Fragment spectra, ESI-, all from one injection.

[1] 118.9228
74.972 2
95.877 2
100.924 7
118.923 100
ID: Likely inorganic or metal-containing ion. A better scan would help confirm this. The spectrum may be mixed. tR 2176 s. CE 21.5.

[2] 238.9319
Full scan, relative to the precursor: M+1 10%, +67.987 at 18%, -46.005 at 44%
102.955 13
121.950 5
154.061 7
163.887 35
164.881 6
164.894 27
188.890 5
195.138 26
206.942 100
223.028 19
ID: Likely inorganic or metal-containing ion. tR 2176 s. CE 21.5.

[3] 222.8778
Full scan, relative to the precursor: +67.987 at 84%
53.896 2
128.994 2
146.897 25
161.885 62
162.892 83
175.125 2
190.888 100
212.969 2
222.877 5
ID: Likely inorganic or metal-containing ion. tR 2178 s. CE 21.5.

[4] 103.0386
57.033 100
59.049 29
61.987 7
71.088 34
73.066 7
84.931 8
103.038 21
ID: Neutral losses: CO2 to 59.049, CH2O2 to 57.033. tR 2177 s. CE 21.5.

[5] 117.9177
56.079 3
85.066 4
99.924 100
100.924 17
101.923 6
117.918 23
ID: Likely inorganic or metal-containing ion. A better scan would help confirm this. The spectrum may be mixed. tR 2178 s. CE 21.5.

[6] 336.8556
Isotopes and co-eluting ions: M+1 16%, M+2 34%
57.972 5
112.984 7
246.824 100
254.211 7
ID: Likely inorganic or metal-containing ion. tR 2179 s. CE 21.5.

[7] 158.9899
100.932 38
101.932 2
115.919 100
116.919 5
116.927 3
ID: Likely inorganic or metal-containing ion. The spectrum may be mixed. tR 2176 s. CE 21.5.

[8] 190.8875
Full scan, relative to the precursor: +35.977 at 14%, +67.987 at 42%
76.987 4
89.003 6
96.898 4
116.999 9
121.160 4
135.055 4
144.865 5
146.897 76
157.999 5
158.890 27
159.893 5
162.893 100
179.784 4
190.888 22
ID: Likely inorganic or metal-containing ion. tR 2179 s. CE 21.5.

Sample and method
Organism or sample type: Solanum lycopersicum
MS platform: Thermo Q Exactive Plus Orbitrap
Preparation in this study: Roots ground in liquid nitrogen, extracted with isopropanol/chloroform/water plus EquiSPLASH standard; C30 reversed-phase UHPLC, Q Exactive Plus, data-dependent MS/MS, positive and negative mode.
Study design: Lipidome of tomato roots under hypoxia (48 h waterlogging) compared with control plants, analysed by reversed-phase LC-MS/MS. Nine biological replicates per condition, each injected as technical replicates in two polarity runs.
Method: C30 reversed phase, negative mode
Material: roots
Strain: Moneymaker
Extract: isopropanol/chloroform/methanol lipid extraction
Treatment: hypoxia (48 h waterlogging)
Title: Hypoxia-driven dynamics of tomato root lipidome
